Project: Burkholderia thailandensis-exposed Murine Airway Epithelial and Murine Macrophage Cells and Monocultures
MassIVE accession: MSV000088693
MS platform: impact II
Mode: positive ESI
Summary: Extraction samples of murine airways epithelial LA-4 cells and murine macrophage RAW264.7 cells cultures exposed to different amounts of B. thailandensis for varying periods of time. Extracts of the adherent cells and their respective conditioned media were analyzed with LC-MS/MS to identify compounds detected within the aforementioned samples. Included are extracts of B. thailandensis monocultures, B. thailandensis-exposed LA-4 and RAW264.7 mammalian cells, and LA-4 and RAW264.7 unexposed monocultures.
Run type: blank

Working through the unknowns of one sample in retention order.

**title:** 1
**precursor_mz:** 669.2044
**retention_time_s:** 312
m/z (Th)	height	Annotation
114.037	46	C5H8NS+
160.042	999	C6H10NO2S+
176.070	726	C10H10NO2+
189.070	17
307.111	19
335.106	152
//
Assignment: Tentative composition C32H37N4O8S2+. (p = 0.81).
Possible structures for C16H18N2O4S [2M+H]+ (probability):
  0.30 Penicillin G, CC1(C)SC2C(NC(=O)Cc3ccccc3)C(=O)N2C1C(=O)O
  0.70 something else

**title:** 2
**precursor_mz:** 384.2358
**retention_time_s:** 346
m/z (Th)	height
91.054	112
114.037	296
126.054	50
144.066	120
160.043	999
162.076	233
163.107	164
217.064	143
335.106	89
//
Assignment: Low-mass fragments fit 163.107 C6H15N2O3+, 162.076 C6H12NO4+, 91.054 C7H7+. No formula scored well. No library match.

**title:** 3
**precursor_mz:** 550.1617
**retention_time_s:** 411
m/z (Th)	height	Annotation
114.037	55	C5H8NS+
160.043	211	C6H10NO2S+
176.071	78	C10H10NO2+
216.063	247	C10H11NNaO3+
269.126	208	C14H18N2NaO2+
550.161	999	precursor
//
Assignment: Likely formula C26H29N3O7S ([M+Na]+, ion C26H29N3NaO7S+). Another ion of the same compound would help confirm this. (p = 0.88)

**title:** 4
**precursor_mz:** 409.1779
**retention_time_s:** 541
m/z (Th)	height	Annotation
91.054	291	C7H7+
114.037	266	C5H8NS+
160.042	999	C6H10NO2S+
202.032	207	C11H8NOS+
203.081	130	C11H11N2O2+
217.064	442
220.043	314	C11H10NO2S+ loss of C9H19NO3
250.143	181	C14H20NO3+ loss of C6H9NO2S
335.106	404	C16H19N2O4S+ loss of C4H10O
409.176	540	precursor
//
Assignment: Tentative composition C20H29N2O5S+. (p = 0.54).
Possible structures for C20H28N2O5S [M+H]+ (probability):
  0.13 CCCCOC(=O)C(NC(=O)Cc1ccccc1)C1NC(C(=O)O)C(C)(C)S1 (in silico)
  0.87 something else

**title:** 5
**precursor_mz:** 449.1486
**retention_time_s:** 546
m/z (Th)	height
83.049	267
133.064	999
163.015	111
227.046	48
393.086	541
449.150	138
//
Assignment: Losses from the precursor: C4H8 to 393.086. Low-mass fragments fit 83.049 C5H7O+. Tentative formulas, best first: C19H31O8P2+ (100% of fragment height). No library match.

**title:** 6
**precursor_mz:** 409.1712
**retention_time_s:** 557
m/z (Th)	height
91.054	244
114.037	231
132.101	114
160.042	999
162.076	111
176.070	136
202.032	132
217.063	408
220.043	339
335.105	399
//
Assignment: Low-mass fragments fit 162.076 C6H12NO4+, 132.101 C6H14NO2+, 91.054 C7H7+. Commonly read as 91.054 (benzyl or tropylium), though other structures fit. No formula scored well. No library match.

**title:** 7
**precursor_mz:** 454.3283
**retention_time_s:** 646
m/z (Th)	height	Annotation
86.096	289	C5H12N+
104.107	999	C5H14NO+
125.000	255	C2H6O4P+
184.073	406	C5H15NO4P+
452.315	42
454.328	517	precursor
//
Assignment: Likely the lipid LPC O-14:0 (C22H48NO6P, [M+H]+). (p = 0.79)

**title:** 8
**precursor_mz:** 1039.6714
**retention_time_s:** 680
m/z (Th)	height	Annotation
104.107	548	C5H14NO+
184.073	748	C5H15NO4P+
258.110	28
502.330	75	C33H44NO3+
520.340	999
544.339	21
1039.671	663	precursor
//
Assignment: Tentative composition C52H101N2O14P2+. Likely class: Glycerophospholipids. (p = 0.84)

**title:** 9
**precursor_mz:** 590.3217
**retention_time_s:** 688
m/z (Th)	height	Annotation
86.096	162	C5H12N+
93.069	26
104.107	770	C5H14NO+
146.982	235	C2H5NaO4P+
531.248	208	C27H41NaO7P+ loss of C3H9N
590.321	999	precursor
//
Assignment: Tentatively the lipid LPC 22:6 (C30H50NO7P, [M+Na]+). (p = 0.60)

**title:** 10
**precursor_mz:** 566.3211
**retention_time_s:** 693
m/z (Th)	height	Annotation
86.096	149	C5H12N+
104.107	349	C5H14NO+
125.000	110	C2H6O4P+
184.073	999	C5H15NO4P+
507.247	19
566.320	75	precursor
//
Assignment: Tentatively the lipid PC 22:5 (C30H50NO8P, [M+H-H2O]+). (p = 0.51)

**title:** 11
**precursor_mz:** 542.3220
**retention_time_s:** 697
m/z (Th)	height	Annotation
86.096	133	C5H12N+
104.107	306	C5H14NO+
125.000	103	C2H6O4P+
184.073	999	C5H15NO4P+
542.322	38	precursor
//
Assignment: Likely the lipid LPC 20:5 (C28H48NO7P, [M+H]+). (p = 0.83)

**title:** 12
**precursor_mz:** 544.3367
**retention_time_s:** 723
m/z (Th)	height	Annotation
81.070	15
86.096	263	C5H12N+
95.086	26
104.107	999	C5H14NO+
125.000	87
146.982	273	C2H5NaO4P+
184.073	591
339.290	140
485.264	203	C23H43NaO7P+ loss of C3H9N
544.337	845	precursor
//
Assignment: Tentative composition C26H52NNaO7P+. Likely class: Glycerophospholipids. (p = 0.81)

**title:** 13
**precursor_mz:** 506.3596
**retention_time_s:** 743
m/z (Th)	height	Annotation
86.096	324	C5H12N+
104.107	999	C5H14NO+
125.000	366	C2H6O4P+
184.073	817	C5H15NO4P+
240.099	41	C8H19NO5P+
506.360	397	precursor
//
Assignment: Tentatively the lipid LPC O-18:2 (C26H52NO6P, [M+H]+). (p = 0.50)

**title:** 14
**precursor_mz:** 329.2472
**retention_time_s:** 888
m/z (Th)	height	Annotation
81.070	229	C6H9+
91.054	269	C7H7+
95.085	332	C7H11+
105.069	206	C8H9+
119.085	237	C9H11+
131.085	218	C10H11+ loss of C12H22O2
133.101	214	C10H13+ loss of C12H20O2
239.236	352
313.273	355
329.247	999	precursor
//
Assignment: Ion formula C22H33O2+; adduct and structure open. (p = 1.00)

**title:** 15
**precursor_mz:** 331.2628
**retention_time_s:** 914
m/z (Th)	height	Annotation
81.069	258	C6H9+
91.054	242	C7H7+
93.069	246	C7H9+
95.085	297	C7H11+
105.069	214	C8H9+
109.101	159	C8H13+
119.085	241	C9H11+
121.101	155	C9H13+
133.101	236	C10H13+ loss of C12H22O2
331.263	999	precursor
//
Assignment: Tentatively the lipid FA 22:4;O (C22H36O3, [M+H-H2O]+). (p = 0.82)

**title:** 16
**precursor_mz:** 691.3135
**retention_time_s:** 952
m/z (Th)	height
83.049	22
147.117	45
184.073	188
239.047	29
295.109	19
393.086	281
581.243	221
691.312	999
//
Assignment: Low-mass fragments fit 147.117 C11H15+, 83.049 C5H7O+. Tentative formulas, best first: C30H52NaO16+ (100% of fragment height). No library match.

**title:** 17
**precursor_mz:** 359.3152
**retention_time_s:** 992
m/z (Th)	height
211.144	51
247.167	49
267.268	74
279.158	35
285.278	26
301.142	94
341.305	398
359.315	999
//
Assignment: Ion formula C21H43O4+; adduct and structure open.

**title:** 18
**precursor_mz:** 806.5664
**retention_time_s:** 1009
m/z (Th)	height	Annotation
86.096	67	C5H12N+
184.073	999	C5H15NO4P+
806.565	146	precursor
//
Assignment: Likely formula C46H80NO8P ([M+H]+, ion C46H81NO8P+). Likely class: Glycerophospholipids. (p = 0.88)

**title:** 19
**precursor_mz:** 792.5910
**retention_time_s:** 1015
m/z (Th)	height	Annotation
86.096	107	C5H12N+
124.999	63	C2H6O4P+
184.074	999	C5H15NO4P+
185.077	100
792.587	48	precursor
//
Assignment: Likely the lipid PC O-38:6 (C46H82NO7P, [M+H]+). (p = 0.88)

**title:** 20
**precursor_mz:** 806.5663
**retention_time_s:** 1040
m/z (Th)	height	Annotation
81.070	22
86.096	222	C5H12N+
95.085	26
146.981	999	C2H5NaO4P+
184.073	337
239.236	22
601.520	72
623.500	106
747.492	22
806.565	663	precursor
//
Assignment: Tentative composition C44H82NNaO8P+. Likely class: Glycerophospholipids. (p = 0.60)

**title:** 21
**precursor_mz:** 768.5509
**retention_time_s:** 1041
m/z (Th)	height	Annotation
71.072	18
83.085	21
86.096	193	C5H12N+
109.101	23
124.999	17
146.981	999	C2H5NaO4P+
184.073	539
563.504	110	C39H65NO+•
585.487	81	C38H65O4+ loss of C3H15NNaO4P
768.550	899	precursor
//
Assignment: Likely formula C41H80NO8P ([M+Na]+, ion C41H80NNaO8P+). Likely class: Glycerophospholipids. (p = 0.71)

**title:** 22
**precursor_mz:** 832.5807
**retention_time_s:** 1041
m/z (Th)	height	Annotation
86.096	252	C5H12N+
95.085	42	C7H11+
109.101	19
124.999	32
146.981	999	C2H5NaO4P+
184.073	838
627.531	65
649.514	121
830.568	131
832.582	765	precursor
//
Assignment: Likely the lipid PC 38:4 (C46H84NO8P, [M+Na]+). Another ion of the same compound would help confirm this. (p = 0.85)

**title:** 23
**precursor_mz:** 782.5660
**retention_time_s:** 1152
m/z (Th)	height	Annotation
83.085	26
86.096	176	C5H12N+
124.999	18
146.981	999	C2H5NaO4P+
184.072	346
239.237	37
577.518	93	C37H69O4+
599.498	70	C37H68NaO4+ loss of C5H14NO4P
782.563	913	precursor
//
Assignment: Likely the lipid PC 34:1 (C42H82NO8P, [M+Na]+). (p = 0.90)

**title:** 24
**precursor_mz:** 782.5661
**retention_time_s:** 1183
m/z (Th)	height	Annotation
71.072	17
86.096	202	C5H12N+
109.101	28
146.982	999	C2H5NaO4P+
184.073	518
577.516	99
599.503	75	C39H67O4+ loss of C3H15NNaO4P
782.565	824	precursor
//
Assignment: Likely formula C42H82NO8P ([M+Na]+, ion C42H82NNaO8P+). Likely class: Glycerophospholipids. (p = 0.72)

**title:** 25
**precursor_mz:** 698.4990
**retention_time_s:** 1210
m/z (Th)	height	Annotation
91.053	32
119.085	999	C9H11+
681.471	242	C42H65O7+ loss of NH3
//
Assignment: Likely formula C42H64O7 ([M+NH4]+, ion C42H68NO7+). (p = 0.71).
Possible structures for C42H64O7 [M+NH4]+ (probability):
  0.33 CCCCCCCCCCCCCCCCCC(=O)OCC(O)C1OC(c2ccc(C)c(C)c2)OC2COC(c3ccc(C)c(C)c3)OC21
  0.67 something else

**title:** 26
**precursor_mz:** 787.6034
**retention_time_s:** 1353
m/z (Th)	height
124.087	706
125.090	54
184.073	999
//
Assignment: Tentative composition C44H85NO8P+. The selected precursor is its M+1 isotope peak. (p = 0.71)

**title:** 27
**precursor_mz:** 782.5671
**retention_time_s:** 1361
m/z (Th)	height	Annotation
86.096	161	C5H12N+
124.086	30
184.073	999	C5H15NO4P+
577.521	74
782.566	795	precursor
//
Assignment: Likely the lipid PC 36:4 (C44H80NO8P, [M+H]+). (p = 0.78)
